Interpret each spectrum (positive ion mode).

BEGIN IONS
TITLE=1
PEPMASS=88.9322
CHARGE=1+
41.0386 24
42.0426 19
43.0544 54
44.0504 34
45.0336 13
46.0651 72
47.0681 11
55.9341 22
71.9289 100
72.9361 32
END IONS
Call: Likely iron adduct ion: FeHO2+. (p = 0.97).

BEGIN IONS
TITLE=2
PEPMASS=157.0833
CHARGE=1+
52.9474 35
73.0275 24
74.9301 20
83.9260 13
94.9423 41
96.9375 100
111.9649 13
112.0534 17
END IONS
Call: Likely inorganic or metal-containing ion. (p = 0.80).

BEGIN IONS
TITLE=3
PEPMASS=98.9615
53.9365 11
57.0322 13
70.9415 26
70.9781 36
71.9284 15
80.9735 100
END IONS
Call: Likely inorganic or metal-containing ion. (p = 0.80).

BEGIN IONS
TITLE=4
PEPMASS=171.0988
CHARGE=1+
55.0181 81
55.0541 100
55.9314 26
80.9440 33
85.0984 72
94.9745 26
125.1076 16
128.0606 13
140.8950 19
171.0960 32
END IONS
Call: Precursor loses C3H2O3 to 85.0984. Fragments with one fitting formula: 125.1076 C7H13N2+. No formula scored well. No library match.

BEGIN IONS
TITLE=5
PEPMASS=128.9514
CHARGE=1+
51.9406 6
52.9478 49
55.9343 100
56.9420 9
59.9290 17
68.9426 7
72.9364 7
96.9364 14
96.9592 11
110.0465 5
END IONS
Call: Likely inorganic or metal-containing ion. (p = 0.80).

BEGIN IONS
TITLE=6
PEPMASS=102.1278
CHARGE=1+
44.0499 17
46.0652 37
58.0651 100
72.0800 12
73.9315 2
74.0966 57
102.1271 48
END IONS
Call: Likely Triethylamine, CCN(CC)CC (C6H15N, [M+H]+). Class: Organonitrogen compounds. (p = 0.80).
Structure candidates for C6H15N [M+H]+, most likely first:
- 0.80 Triethylamine, CCN(CC)CC
- 0.20 not listed
Peak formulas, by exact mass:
- 44.0499 C2H6N+ (C4H10 lost)
- 46.0652 C2H8N+ (C4H8 lost)
- 58.0651 C3H8N+ (C3H8 lost)
- 72.0800 C4H10N+ (C2H6 lost)
- 74.0966 C4H12N+ (C2H4 lost)
- 102.1271 precursor

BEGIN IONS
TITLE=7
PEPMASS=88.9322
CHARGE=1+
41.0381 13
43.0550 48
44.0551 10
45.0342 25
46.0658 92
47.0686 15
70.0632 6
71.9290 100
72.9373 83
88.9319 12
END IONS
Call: Likely iron adduct ion: FeHO2+. (p = 0.97).

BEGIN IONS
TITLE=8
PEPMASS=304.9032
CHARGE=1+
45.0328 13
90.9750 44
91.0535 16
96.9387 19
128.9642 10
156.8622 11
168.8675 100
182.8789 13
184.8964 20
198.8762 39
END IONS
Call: Likely inorganic or metal-containing ion. (p = 0.80).

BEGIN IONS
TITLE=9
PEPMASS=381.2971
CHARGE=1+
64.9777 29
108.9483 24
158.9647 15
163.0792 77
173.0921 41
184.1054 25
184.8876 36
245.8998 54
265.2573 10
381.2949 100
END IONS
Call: Fragments with one fitting formula: 173.0921 C7H13N2O3+. No formula scored well. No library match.

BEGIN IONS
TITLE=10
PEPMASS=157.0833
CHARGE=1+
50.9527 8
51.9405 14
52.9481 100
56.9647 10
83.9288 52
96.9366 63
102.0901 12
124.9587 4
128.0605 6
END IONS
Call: Likely inorganic or metal-containing ion. (p = 0.80).

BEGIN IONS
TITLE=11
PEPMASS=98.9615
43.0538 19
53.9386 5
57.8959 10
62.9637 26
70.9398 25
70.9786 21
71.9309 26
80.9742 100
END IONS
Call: Likely inorganic or metal-containing ion. (p = 0.80).

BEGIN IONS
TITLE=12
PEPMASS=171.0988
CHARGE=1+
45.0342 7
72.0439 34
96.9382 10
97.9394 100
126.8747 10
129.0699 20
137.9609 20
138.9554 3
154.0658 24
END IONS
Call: No formula scored well. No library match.

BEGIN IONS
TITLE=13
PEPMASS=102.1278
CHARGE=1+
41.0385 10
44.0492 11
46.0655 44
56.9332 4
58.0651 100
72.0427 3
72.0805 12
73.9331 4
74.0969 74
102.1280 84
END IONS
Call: Likely Triethylamine, CCN(CC)CC (C6H15N, [M+H]+). Class: Organonitrogen compounds. (p = 0.80).
Structure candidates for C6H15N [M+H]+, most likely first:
- 0.80 Triethylamine, CCN(CC)CC
- 0.20 not listed
Peak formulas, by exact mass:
- 41.0385 C3H5+ (C3H11N lost)
- 44.0492 C2H6N+ (C4H10 lost)
- 46.0655 C2H8N+ (C4H8 lost)
- 58.0651 C3H8N+ (C3H8 lost)
- 72.0805 C4H10N+ (C2H6 lost)
- 74.0969 C4H12N+ (C2H4 lost)
- 102.1280 precursor

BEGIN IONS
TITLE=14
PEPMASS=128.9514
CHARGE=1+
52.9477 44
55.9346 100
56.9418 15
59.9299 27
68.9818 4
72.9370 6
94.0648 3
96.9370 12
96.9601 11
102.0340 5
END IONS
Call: Likely inorganic or metal-containing ion. (p = 0.80).

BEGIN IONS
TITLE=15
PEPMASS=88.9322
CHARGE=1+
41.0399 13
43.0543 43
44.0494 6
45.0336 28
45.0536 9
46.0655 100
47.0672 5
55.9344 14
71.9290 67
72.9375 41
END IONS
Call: Likely iron adduct ion: FeHO2+. (p = 0.97).

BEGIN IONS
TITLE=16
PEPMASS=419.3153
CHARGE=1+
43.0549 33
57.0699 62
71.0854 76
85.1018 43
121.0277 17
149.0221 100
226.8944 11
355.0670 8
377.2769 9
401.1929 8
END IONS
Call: Tentative composition C26H43O4+. The call may need more than this one scan. (p = 0.75).
Peak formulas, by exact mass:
- 43.0549 C3H7+
- 57.0699 C4H9+
- 71.0854 C5H11+
- 85.1018 C6H13+
- 121.0277 C7H5O2+
- 149.0221 C8H5O3+

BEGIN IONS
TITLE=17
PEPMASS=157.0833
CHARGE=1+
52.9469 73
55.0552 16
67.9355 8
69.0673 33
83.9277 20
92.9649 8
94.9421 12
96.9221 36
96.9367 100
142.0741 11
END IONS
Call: Likely inorganic or metal-containing ion. (p = 0.80).

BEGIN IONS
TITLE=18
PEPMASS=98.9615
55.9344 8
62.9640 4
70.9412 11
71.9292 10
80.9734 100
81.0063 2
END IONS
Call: Likely inorganic or metal-containing ion. (p = 0.80).

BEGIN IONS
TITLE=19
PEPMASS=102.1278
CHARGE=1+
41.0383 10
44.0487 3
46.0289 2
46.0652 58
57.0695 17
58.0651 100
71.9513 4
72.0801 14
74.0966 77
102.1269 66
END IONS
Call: Likely Triethylamine, CCN(CC)CC (C6H15N, [M+H]+). Class: Organonitrogen compounds. (p = 0.80).
Structure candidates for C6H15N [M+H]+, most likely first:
- 0.80 Triethylamine, CCN(CC)CC
- 0.20 not listed
Peak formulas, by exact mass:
- 41.0383 C3H5+ (C3H11N lost)
- 46.0652 C2H8N+ (C4H8 lost)
- 57.0695 C4H9+ (C2H7N lost)
- 58.0651 C3H8N+ (C3H8 lost)
- 72.0801 C4H10N+ (C2H6 lost)
- 74.0966 C4H12N+ (C2H4 lost)
- 102.1269 precursor

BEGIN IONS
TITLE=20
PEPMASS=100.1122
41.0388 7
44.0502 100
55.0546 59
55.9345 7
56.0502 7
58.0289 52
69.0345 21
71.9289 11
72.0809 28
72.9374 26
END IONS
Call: Tentative composition C6H14N+. The call may need more than this one scan. (p = 0.84).
Structure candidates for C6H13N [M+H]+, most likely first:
- 0.09 CC1CCCCN1
- 0.05 Cyclohexylamine, NC1CCCCC1
- 0.86 not listed
Peak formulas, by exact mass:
- 41.0388 C3H5+ (C3H9N lost)
- 44.0502 C2H6N+ (C4H8 lost)
- 55.0546 C4H7+ (C2H7N lost)
- 56.0502 C3H6N+ (C3H8 lost)
- 72.0809 C4H10N+ (C2H4 lost)

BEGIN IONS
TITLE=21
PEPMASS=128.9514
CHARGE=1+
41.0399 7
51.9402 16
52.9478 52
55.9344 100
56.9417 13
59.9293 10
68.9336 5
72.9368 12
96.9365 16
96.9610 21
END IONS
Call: Likely inorganic or metal-containing ion. (p = 0.80).

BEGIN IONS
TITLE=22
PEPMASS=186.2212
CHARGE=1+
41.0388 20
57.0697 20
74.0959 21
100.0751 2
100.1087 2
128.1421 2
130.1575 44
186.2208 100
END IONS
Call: Composition C12H28N+; not identified further. Class: Organonitrogen compounds. (p = 1.00).
Peak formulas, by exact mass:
- 41.0388 C3H5+ (C9H23N lost)
- 57.0697 C4H9+ (C8H19N lost)
- 74.0959 C4H12N+ (C8H16 lost)
- 128.1421 C8H18N+ (C4H10 lost)
- 186.2208 precursor

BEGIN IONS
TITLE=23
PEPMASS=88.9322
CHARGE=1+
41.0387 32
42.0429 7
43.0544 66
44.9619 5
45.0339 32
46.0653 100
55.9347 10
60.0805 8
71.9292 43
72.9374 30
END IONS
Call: Likely iron adduct ion: FeHO2+. (p = 0.97).

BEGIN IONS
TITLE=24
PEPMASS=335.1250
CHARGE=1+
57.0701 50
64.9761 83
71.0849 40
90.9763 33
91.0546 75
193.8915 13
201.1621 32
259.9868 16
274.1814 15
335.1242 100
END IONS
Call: Tentative composition C19H20NaO4+.

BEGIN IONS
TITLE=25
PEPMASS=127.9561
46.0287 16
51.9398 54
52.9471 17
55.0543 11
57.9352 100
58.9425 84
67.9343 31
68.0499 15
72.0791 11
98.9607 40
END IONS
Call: Likely inorganic or metal-containing ion. (p = 0.80).

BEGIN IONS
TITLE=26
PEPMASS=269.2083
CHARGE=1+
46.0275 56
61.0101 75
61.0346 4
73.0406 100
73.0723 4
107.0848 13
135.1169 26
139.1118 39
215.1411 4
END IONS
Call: No formula scored well. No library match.

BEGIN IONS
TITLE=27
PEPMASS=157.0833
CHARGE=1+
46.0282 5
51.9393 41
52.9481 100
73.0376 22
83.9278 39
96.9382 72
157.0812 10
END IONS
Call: Likely inorganic or metal-containing ion. (p = 0.80).

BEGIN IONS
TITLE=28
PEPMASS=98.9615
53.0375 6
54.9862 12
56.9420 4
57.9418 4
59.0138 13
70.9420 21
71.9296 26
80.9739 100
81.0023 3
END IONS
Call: Likely inorganic or metal-containing ion. (p = 0.80).

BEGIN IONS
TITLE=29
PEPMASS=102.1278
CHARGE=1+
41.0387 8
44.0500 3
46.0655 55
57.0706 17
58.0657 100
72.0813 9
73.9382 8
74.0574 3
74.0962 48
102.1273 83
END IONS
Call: Likely Triethylamine, CCN(CC)CC (C6H15N, [M+H]+). Class: Organonitrogen compounds. (p = 0.80).
Structure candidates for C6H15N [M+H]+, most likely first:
- 0.80 Triethylamine, CCN(CC)CC
- 0.20 not listed
Peak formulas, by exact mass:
- 41.0387 C3H5+ (C3H11N lost)
- 46.0655 C2H8N+ (C4H8 lost)
- 57.0706 C4H9+ (C2H7N lost)
- 58.0657 C3H8N+ (C3H8 lost)
- 72.0813 C4H10N+ (C2H6 lost)
- 74.0962 C4H12N+ (C2H4 lost)
- 102.1273 precursor

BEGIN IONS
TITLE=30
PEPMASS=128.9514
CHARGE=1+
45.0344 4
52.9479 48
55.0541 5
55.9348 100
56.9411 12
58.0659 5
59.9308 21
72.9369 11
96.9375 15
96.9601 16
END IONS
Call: Likely inorganic or metal-containing ion. (p = 0.80).

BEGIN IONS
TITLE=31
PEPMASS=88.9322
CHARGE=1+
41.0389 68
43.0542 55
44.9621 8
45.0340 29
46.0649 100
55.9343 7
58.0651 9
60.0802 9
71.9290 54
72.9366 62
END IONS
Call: Likely iron adduct ion: FeHO2+. (p = 0.97).

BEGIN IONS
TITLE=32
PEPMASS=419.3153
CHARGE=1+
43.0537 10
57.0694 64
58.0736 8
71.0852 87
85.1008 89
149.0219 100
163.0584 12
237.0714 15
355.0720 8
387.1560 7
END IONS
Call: Tentative composition C26H43O4+. The call may need more than this one scan. (p = 0.75).
Peak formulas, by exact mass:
- 43.0537 C3H7+
- 57.0694 C4H9+
- 71.0852 C5H11+
- 85.1008 C6H13+

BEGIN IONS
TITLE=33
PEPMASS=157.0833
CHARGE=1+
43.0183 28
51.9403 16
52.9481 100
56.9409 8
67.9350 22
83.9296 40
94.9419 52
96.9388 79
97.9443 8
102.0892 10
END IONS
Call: Likely inorganic or metal-containing ion. (p = 0.80).

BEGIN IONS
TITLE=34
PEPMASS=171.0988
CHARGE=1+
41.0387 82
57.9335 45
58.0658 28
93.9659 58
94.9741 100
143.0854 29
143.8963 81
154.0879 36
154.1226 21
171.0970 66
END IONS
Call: No formula scored well. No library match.

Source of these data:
Organism: Homo sapiens
Mass spectrometer: 6545 Q-TOF LC/MS
Data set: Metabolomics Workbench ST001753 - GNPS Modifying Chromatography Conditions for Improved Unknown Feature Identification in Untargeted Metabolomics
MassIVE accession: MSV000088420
